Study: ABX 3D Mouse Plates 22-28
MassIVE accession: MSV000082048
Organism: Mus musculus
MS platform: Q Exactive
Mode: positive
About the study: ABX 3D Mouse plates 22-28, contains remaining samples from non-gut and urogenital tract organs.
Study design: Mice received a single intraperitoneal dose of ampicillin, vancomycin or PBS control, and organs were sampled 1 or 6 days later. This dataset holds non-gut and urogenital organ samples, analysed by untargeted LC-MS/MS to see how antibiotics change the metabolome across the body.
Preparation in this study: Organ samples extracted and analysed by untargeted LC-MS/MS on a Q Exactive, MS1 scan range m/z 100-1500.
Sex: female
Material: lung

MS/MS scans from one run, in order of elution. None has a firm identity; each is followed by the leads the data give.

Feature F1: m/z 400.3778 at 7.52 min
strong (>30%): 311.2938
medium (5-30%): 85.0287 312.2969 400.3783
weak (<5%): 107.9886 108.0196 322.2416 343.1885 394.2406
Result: Likely formula C24H50NO3 ([M]+, ion C24H50NO3+). Confidence 0.71.
Possible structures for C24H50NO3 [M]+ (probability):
43% 2-hydroxyethyl-dimethyl-(2-octadecanoyloxyethyl)azanium, CCCCCCCCCCCCCCCCCC(=O)OCC[N+](C)(C)CCO
57% something else
Fragment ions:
85.0287: C4H5O2+
311.2938: C20H39O2+ loss of C4H11NO
400.3783: C24H50NO3+ (precursor)

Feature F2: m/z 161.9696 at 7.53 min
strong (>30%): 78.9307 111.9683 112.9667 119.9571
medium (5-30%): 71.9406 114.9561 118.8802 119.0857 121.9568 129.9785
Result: Likely inorganic or metal-containing ion. Confidence 0.80.

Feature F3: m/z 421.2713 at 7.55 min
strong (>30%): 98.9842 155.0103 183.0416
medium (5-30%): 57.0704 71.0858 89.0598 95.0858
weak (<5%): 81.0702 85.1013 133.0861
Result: Ion formula probably C21H42O6P+. Confidence 0.58.
Fragment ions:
57.0704: C4H9+
71.0858: C5H11+
81.0702: C6H9+
85.1013: C6H13+
95.0858: C7H11+
98.9842: H4O4P+
155.0103: C3H8O5P+
183.0416: C5H12O5P+
